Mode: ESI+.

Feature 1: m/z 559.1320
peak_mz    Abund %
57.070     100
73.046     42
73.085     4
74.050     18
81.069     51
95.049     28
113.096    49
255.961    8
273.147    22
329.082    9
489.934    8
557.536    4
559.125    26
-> Candidate ion formulas, none certain: C23H27O16+, score 0.20. Fragments with one fitting formula: 57.070 C4H9+. Elutes at 5.3 min.

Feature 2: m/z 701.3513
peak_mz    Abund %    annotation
83.049     3          C5H7O+
172.088    3          C12H12O+•
211.075    2          C14H11O2+
341.136    3
365.211    8          C24H29O3+
369.130    6
387.141    6
391.221    3          C24H32NaO3+
469.181    5          C24H30NaO8+
497.287    3
541.276    24
601.300    11
641.331    20
701.351    100        C36H54NaO12+ precursor
-> Likely formula C36H54O12 ([M+Na]+, ion C36H54NaO12+). Elutes at 4.8 min.
Structure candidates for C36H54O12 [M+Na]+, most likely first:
0.11 CC=C(C)C(=O)OC1C(C)=C2C(C1OC(=O)CCCCCCCCC)C(C)(OC(C)=O)CC(OC(=O)CCC)C1(O)C2OC(=O)C1(C)O (in silico)
0.09 CC=C(C)C(=O)OC1C(C)=C2C(C1OC(=O)CCCCCCC)C(C)(OC(=O)CCC)CC(OC(=O)CCC)C1(O)C2OC(=O)C1(C)O
0.06 CC=C(C)C(=O)OC1C(C)=C2C(C1OC(=O)CCCCC(C)CC)C(C)(OC(C)=O)CC(OC(=O)C(C)CC)C1(O)C2OC(=O)C1(C)O
0.74 other

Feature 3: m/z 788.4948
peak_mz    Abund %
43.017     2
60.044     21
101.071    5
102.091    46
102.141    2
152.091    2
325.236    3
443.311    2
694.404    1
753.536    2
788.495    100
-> Fragments with one fitting formula: 101.071 C4H9N2O+, 60.044 C2H6NO+. Elutes at 5.9 min.

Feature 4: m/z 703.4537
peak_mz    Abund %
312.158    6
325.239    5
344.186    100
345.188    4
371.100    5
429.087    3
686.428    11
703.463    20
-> Candidate ion formulas, none certain: C39H63N2O9+, score 0.22. Mass differences fit NH3 to 686.428. Elutes at 5.5 min.

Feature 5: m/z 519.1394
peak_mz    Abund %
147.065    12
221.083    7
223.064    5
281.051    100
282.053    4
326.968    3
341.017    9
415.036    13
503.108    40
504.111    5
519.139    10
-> Likely siloxane background ion. Elutes at 5.3 min.

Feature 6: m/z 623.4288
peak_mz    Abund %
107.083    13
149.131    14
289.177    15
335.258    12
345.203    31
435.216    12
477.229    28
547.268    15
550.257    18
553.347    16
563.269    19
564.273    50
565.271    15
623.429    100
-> Unassigned. Elutes at 5.9 min.

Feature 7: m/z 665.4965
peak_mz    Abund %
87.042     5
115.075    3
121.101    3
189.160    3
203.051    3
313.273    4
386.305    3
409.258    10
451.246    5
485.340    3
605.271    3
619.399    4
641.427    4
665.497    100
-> Ion formula probably C37H70NaO8+. A better scan would help confirm this. Elutes at 5.7 min.

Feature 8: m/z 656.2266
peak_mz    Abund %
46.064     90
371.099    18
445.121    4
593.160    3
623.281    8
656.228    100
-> Candidate ion formulas, none certain: C40H34NO8+, score 0.26. Fragments with one fitting formula: 46.064 C2H8N+. Elutes at 6.0 min.

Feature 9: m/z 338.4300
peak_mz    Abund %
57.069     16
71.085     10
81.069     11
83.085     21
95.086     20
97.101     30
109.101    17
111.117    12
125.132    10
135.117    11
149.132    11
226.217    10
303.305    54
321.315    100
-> Fragments with one fitting formula: 135.117 C10H15+, 125.132 C9H17+, 111.117 C8H15+, 109.101 C8H13+, 97.101 C7H13+, 95.086 C7H11+, 83.085 C6H11+, 81.069 C6H9+, 71.085 C5H11+, 57.069 C4H9+. Elutes at 6.0 min.

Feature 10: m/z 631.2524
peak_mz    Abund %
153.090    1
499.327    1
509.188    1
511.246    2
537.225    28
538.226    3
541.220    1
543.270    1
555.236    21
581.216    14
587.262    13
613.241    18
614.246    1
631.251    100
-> Mass differences fit H2O to 613.241, CO2 to 587.262. Elutes at 4.7 min.

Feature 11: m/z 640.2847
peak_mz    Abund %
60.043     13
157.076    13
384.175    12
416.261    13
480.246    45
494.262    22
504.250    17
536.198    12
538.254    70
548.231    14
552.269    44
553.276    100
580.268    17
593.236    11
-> Fragments with one fitting formula: 157.076 C10H9N2+, 60.043 C2H6NO+. Elutes at 4.9 min.

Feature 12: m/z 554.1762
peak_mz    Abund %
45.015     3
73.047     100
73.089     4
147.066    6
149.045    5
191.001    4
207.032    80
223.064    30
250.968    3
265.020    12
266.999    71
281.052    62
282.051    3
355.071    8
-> Likely siloxane background ion. Elutes at 5.2 min.

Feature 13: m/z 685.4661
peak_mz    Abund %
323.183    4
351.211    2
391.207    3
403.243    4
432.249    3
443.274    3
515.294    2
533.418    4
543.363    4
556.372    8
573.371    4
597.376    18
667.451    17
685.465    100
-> Candidate ion formulas, none certain: C34H70O11P+, score 0.12. Mass differences fit H2O to 667.451. Elutes at 5.7 min.

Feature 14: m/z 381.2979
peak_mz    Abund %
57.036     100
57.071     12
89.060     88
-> The ion is C21H42NaO4+. Another ion of the same compound would help confirm this. Elutes at 5.3 min.

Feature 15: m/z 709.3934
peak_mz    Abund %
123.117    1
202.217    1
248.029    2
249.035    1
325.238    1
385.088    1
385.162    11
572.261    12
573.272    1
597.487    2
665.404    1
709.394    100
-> Candidate ion formulas, none certain: C39H58NaO10+, score 0.10. Mass differences fit CO2 to 665.404. Elutes at 6.0 min.

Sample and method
Sample origin: Thapsia garganica
Preparation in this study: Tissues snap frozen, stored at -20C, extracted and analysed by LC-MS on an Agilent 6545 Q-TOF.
Project: Thapsia Chemical Defense
Keywords: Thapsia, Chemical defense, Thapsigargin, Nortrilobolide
